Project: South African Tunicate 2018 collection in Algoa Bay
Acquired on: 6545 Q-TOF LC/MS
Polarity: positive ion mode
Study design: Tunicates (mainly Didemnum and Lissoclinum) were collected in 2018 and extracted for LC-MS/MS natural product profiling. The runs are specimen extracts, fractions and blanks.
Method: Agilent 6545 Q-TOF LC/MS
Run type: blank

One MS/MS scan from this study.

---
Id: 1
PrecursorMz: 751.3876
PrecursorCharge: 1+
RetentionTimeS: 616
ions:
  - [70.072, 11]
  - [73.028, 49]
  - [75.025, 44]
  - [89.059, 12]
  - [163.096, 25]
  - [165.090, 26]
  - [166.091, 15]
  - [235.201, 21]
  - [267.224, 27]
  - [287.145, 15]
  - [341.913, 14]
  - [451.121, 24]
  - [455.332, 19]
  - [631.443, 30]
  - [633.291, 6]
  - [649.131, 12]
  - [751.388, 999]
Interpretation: By mass alone: 89.059 C4H9O2+, 73.028 C3H5O2+.
